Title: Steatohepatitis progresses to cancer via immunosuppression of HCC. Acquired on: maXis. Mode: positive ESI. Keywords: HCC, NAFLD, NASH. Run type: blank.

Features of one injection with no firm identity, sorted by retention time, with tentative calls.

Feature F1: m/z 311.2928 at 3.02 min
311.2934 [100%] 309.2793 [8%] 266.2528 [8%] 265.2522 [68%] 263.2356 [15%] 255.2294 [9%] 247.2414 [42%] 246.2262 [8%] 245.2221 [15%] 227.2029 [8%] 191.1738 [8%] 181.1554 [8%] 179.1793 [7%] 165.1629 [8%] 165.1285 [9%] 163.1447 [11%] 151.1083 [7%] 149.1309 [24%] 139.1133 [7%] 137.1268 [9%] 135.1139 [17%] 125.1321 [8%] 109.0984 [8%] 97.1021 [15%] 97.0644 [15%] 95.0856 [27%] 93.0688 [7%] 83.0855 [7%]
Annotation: Ion C20H39O2+, likely [M+H]+ of C20H38O2; structure open.
Annotated peaks: 83.0855 C6H11+; 93.0688 C7H9+; 95.0856 C7H11+; 97.0644 C6H9O+; 97.1021 C7H13+; 125.1321 C9H17+; 139.1133 C9H15O+; 149.1309 C11H17+; 165.1285 C11H17O+; 165.1629 C12H21+; 179.1793 C13H23+; 247.2414 C18H31+ (loss of C2H8O2); 255.2294 C16H31O2+ (loss of C4H8); 263.2356 C18H31O+ (loss of C2H8O); 265.2522 C18H33O+ (loss of C2H6O); 311.2934 C20H39O2+ precursor

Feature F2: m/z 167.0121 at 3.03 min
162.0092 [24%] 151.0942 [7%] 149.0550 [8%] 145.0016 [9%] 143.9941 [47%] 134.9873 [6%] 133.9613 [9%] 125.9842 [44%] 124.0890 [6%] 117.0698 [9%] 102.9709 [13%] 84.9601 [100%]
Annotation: Likely inorganic or metal-containing ion.

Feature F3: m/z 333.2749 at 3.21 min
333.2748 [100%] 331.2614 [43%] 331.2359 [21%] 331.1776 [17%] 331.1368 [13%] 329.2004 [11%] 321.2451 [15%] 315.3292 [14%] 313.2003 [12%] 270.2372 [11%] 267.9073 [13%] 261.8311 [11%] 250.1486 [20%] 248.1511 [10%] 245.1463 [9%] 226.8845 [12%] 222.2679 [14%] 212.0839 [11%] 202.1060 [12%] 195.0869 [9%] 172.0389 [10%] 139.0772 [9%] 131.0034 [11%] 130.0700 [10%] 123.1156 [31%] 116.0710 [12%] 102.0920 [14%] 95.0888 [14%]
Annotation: Tentative composition C20H38NaO2+. This ion alone may not settle the call.

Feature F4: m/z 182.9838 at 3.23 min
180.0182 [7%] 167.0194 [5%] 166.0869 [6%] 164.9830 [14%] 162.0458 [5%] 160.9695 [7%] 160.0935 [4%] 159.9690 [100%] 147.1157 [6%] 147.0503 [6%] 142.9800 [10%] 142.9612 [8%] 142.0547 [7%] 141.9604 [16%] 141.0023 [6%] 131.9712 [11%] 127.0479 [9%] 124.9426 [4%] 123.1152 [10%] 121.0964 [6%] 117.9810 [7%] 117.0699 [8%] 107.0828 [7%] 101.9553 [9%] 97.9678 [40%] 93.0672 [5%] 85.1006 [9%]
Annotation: Likely inorganic or metal-containing ion. A better scan would help confirm this.

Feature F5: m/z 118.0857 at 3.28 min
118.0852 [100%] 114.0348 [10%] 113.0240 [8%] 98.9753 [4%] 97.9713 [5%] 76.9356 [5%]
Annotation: Tentative composition C5H12NO2+.

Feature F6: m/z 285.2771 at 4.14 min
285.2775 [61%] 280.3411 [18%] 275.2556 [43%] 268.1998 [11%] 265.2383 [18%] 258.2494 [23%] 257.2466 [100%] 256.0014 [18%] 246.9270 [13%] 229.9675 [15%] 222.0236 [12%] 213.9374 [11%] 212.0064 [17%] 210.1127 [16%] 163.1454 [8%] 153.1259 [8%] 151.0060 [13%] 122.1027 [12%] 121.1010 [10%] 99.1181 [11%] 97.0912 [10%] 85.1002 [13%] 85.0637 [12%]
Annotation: Tentative composition C18H37O2+. May be an in-source fragment. Much of the strong signal is not assigned to this ion.

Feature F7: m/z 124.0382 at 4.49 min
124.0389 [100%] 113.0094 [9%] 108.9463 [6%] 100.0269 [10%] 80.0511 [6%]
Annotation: The ion is C6H6NO2+. A better scan would help confirm this.

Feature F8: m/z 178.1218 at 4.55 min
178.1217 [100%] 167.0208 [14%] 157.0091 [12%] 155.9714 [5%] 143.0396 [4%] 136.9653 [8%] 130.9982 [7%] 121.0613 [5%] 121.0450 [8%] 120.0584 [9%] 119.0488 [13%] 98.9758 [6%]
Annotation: Tentative composition C11H16NO+. A better scan would help confirm this.

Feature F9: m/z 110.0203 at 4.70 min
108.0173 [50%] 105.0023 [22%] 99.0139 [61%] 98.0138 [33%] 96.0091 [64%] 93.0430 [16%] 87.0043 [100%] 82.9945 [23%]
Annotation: Reads as magnesium adduct ion (MgC2H7O2Na+). A better scan would help confirm this.

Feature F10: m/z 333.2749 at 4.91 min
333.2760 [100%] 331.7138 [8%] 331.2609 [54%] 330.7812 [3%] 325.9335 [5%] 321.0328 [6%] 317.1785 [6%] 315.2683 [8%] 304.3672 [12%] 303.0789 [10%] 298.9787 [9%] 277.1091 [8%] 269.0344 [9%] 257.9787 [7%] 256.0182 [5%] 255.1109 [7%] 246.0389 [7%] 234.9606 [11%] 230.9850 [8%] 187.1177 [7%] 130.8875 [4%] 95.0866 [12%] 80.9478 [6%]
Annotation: The ion is C20H38NaO2+. This ion alone may not settle the call.

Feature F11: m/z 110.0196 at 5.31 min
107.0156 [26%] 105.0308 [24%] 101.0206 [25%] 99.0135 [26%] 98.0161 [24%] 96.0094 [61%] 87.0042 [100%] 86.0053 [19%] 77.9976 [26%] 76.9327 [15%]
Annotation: Reads as magnesium adduct ion (MgC2H7O2Na+).

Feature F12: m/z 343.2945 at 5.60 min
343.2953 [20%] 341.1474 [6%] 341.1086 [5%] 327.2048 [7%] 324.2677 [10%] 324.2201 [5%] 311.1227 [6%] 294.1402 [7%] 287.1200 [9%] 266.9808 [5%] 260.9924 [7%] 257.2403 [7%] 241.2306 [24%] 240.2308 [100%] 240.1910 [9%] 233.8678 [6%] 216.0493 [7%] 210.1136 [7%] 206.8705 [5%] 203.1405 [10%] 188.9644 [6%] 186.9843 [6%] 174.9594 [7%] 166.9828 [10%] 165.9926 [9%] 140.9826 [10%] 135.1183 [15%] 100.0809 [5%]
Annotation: Tentative composition C19H39N2O3+.
Annotated peaks: 135.1183 C10H15+; 203.1405 C9H19N2O3+; 240.2308 C15H30NO+; 343.2953 C19H39N2O3+ precursor

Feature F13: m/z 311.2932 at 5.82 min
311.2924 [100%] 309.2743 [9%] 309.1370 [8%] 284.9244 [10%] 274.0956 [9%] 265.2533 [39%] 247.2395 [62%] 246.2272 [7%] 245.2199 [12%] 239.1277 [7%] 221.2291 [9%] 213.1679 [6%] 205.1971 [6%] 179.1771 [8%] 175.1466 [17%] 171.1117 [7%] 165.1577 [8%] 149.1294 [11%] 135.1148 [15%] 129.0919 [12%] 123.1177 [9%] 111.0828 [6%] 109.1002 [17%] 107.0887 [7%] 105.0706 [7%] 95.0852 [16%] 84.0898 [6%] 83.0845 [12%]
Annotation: Ion C20H39O2+, likely [M+H]+ of C20H38O2; structure open.
Annotated peaks: 83.0845 C6H11+; 95.0852 C7H11+; 105.0706 C8H9+; 109.1002 C8H13+; 123.1177 C9H15+; 129.0919 C7H13O2+; 247.2395 C18H31+ (loss of C2H8O2); 265.2533 C18H33O+ (loss of C2H6O); 311.2924 C20H39O2+ precursor

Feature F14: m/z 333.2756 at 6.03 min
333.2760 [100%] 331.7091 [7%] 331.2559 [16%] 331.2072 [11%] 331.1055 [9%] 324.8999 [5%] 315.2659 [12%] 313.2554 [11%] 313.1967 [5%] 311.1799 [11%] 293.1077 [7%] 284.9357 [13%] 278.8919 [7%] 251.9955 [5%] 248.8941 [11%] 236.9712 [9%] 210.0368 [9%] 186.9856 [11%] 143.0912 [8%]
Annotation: Tentative composition C20H38NaO2+. This ion alone may not settle the call.

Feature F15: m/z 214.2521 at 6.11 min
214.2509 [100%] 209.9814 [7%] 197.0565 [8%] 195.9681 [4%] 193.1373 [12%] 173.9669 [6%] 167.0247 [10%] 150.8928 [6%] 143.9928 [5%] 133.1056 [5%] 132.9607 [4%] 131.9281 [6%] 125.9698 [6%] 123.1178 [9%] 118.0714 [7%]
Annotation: Tentative composition C14H32N+. A better scan would help confirm this.

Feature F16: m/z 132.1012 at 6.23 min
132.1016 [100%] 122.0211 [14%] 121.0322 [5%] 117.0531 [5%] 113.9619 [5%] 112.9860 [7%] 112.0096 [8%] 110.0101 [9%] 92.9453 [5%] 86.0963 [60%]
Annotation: [M+H]+ of C6H13NO2; a weak lead is Leucine, CC(C)CC(N)C(=O)O or something close to it. A better scan would help confirm this.
Candidates for C6H13NO2 [M+H]+, with the chance of each: 0.57 Leucine, CC(C)CC(N)C(=O)O; 0.06 Isoleucine, CCC(C)C(N)C(=O)O; 0.37 not listed
Annotated peaks: 86.0963 C5H12N+ (loss of CH2O2); 132.1016 C6H14NO2+ precursor

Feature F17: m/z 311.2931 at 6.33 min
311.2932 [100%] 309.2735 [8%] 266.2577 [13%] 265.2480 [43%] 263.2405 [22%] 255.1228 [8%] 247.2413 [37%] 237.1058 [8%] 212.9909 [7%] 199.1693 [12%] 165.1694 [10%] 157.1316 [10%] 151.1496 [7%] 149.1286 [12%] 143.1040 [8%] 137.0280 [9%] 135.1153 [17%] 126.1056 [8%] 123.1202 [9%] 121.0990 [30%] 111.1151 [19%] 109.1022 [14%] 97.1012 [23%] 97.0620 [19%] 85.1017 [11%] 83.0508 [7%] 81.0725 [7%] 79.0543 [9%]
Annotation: Tentative composition C20H39O2+.

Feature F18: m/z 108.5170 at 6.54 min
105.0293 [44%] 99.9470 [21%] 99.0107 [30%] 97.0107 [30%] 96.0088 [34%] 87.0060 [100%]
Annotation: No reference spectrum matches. Formula: undetermined.

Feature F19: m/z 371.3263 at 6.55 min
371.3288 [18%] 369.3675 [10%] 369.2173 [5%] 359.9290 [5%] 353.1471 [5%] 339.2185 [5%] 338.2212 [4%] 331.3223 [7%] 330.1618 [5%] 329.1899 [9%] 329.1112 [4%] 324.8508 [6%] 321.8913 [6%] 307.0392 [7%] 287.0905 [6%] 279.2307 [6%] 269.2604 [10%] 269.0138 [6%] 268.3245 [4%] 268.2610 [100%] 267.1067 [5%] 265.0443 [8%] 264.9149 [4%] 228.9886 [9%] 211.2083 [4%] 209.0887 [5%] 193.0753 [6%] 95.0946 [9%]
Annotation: Tentative composition C21H43N2O3+.
Annotated peaks: 268.2610 C17H34NO+; 269.2604 C16H33N2O+; 279.2307 C18H31O2+ (loss of C3H12N2O); 331.3223 C20H43O3+ (loss of CN2); 371.3288 C21H43N2O3+ precursor
